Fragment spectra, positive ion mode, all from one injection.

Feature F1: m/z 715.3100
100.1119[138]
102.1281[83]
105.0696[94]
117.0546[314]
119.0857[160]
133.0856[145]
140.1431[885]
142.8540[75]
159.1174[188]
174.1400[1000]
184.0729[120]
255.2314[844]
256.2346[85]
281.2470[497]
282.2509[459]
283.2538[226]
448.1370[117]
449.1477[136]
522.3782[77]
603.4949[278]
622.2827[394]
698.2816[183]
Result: Mass differences fit NH3 to 698.2816. Small ions: 159.1174 C12H15+, 140.1431 C9H18N+, 119.0857 C9H11+, 117.0546 C5H9O3+, 105.0696 C8H9+, 102.1281 C6H16N+, 100.1119 C6H14N+. Observed at 21.2 min.

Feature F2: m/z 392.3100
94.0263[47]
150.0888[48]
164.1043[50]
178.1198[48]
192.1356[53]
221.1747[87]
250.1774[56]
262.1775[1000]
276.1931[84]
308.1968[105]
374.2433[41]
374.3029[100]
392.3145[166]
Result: Ranked ion formulas (unconfirmed): C19H42N3O5+ (89% of fragment height). The first would be C19H41N3O5 as [M+H]+. If C19H42N3O5+: fragments: 374.3029 C19H40N3O4+, 221.1747 C11H25O4+. Observed at 21.7 min.

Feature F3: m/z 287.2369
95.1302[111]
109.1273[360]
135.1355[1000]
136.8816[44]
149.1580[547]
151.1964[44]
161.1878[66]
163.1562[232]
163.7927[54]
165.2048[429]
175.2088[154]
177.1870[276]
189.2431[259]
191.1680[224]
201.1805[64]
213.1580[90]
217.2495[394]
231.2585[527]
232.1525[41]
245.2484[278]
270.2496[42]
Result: Composition C20H31O+; not identified further. A better scan would help confirm this. Much of the strong signal is not assigned to this ion. Observed at 23.7 min.

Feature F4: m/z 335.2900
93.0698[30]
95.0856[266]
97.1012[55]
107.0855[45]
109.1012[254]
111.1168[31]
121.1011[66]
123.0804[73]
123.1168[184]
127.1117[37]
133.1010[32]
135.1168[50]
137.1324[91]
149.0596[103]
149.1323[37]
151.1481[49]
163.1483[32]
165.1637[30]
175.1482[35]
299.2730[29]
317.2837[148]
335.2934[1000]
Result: Small ions: 135.1168 C10H15+, 133.1010 C10H13+, 123.1168 C9H15+, 121.1011 C9H13+, 111.1168 C8H15+, 109.1012 C8H13+, 107.0855 C8H11+, 97.1012 C7H13+, 95.0856 C7H11+, 93.0698 C7H9+. Ranked ion formulas (unconfirmed): C17H39N2O4+ (93% of fragment height). Observed at 21.8 min.

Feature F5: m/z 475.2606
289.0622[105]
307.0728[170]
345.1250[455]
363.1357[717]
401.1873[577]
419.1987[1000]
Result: Mass differences fit C4H8 to 419.1987. Ranked ion formulas (unconfirmed): C27H40O5P+ (100% of fragment height); C26H39N2O4S+ (97% of fragment height). Observed at 21.9 min.

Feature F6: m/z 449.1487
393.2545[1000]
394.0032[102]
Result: Tentative composition C19H31O8P2+. A better scan would help confirm this. Much of the strong signal is not assigned to this ion. Observed at 21.7 min.

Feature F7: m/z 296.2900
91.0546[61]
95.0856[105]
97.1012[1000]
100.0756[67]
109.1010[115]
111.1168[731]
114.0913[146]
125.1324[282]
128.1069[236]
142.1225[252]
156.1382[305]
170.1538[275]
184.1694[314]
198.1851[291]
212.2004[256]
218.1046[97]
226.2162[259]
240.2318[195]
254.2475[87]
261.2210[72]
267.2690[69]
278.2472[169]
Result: Small ions: 95.0856 C7H11+, 91.0546 C7H7+. Observed at 22.0 min.

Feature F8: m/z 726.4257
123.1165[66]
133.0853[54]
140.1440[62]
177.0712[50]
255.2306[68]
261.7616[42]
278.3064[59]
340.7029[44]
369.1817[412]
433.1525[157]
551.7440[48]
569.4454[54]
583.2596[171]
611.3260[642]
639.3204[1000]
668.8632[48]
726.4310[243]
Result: Small ions: 140.1440 C9H18N+, 123.1165 C9H15+. Observed at 21.4 min.

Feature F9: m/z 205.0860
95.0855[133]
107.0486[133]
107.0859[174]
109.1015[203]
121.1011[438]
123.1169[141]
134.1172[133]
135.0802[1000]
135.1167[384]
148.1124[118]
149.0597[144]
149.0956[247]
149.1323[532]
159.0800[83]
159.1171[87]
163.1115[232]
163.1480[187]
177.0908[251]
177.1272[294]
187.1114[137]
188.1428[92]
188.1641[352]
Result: Composition C12H13O3+; not identified further. Observed at 23.3 min.

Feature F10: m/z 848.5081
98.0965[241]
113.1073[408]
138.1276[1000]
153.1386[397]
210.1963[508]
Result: Small ions: 153.1386 C9H17N2+, 138.1276 C9H16N+, 113.1073 C6H13N2+, 98.0965 C6H12N+. Observed at 21.7 min.

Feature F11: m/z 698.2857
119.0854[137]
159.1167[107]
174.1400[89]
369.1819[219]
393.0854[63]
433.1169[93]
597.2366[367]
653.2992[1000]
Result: Small ions: 159.1167 C12H15+, 119.0854 C9H11+. Observed at 21.3 min.

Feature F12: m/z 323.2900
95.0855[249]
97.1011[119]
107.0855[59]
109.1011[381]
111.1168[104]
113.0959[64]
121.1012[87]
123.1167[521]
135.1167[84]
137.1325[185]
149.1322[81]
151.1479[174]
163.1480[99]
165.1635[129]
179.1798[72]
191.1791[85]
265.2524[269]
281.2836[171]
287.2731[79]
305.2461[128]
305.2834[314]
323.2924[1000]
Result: Small ions: 123.1167 C9H15+, 121.1012 C9H13+, 111.1168 C8H15+, 109.1011 C8H13+, 107.0855 C8H11+, 97.1011 C7H13+, 95.0855 C7H11+. Observed at 22.8 min.

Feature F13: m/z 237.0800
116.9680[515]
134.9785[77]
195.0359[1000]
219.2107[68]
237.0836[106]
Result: Likely calcium adduct ion: CaC8H21O3S+. Observed at 23.8 min.

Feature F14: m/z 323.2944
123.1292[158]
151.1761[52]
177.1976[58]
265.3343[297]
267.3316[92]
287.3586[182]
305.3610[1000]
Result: Composition C21H39O2+; not identified further. A better scan would help confirm this. Much of the strong signal is not assigned to this ion. Observed at 21.7 min.

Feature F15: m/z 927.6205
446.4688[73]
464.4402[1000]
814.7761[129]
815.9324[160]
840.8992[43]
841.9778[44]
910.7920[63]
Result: Tentatively the lipid LPE O-18:2 (C23H46NO6P, [2M+H]+). This ion alone may not settle the call. Observed at 23.6 min.
Peak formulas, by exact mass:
- 446.4688: C31H60N+

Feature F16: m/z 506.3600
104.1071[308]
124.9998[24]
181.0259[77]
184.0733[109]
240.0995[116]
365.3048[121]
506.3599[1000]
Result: Ion C26H53NO6P+, likely [M+H]+ of C26H52NO6P; structure open. Likely class: Glycerophospholipids. Observed at 22.6 min.
Peak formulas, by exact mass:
- 506.3599: precursor
- 365.3048: C23H41O3+
- 240.0995: C8H19NO5P+
- 184.0733: C5H15NO4P+
- 181.0259: C5H10O5P+
- 124.9998: C2H6O4P+
- 104.1071: C5H14NO+

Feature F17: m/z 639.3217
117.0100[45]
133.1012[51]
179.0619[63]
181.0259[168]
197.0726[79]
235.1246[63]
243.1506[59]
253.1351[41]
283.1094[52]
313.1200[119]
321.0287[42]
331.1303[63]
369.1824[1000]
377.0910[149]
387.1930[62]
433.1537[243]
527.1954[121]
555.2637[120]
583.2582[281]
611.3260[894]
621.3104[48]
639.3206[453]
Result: Mass differences fit CO to 611.3260, C4H8 to 583.2582. Small ions: 133.1012 C10H13+. Observed at 21.3 min.

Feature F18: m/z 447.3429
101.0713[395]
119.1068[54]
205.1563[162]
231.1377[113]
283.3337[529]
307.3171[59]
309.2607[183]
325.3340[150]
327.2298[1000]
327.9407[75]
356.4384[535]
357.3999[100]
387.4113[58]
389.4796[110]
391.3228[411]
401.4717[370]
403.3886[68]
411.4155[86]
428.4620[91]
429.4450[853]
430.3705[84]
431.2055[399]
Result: Small ions: 119.1068 C6H15O2+, 101.0713 C4H9N2O+. Observed at 22.5 min.

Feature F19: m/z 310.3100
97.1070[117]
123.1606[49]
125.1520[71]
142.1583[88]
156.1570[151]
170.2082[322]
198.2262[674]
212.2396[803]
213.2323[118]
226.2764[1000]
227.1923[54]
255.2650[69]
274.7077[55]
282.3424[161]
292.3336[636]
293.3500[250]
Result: Tentative composition C20H40NO+. A better scan would help confirm this. Much of the strong signal is not assigned to this ion. Observed at 22.5 min.

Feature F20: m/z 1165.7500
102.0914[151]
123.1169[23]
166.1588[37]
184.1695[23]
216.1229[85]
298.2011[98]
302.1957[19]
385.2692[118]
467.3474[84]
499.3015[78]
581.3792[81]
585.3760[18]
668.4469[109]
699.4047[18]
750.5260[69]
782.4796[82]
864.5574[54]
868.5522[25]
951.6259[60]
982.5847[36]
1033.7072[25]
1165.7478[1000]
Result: Mass differences fit C5H8O4 to 1033.7072. Small ions: 166.1588 C11H20N+, 123.1169 C9H15+. Observed at 22.0 min.

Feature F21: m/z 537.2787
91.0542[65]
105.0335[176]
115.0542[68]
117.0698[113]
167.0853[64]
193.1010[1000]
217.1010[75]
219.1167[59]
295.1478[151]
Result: Small ions: 117.0698 C9H9+, 115.0542 C9H7+, 91.0542 C7H7+. Ranked ion formulas (unconfirmed): C27H41N2O9+ (94% of fragment height). Observed at 22.2 min.

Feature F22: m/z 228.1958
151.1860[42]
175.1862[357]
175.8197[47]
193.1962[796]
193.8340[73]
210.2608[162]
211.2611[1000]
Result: Tentative composition C13H26NO2+. Much of the strong signal is not assigned to this ion. Observed at 21.8 min.

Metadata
Sample origin: Homo sapiens
MS platform: LTQ Orbitrap Velos
Time: 48 h
Material: primary human airway epithelial cells
Method: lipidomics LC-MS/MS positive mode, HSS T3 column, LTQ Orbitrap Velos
Treatment: mock infection
Study: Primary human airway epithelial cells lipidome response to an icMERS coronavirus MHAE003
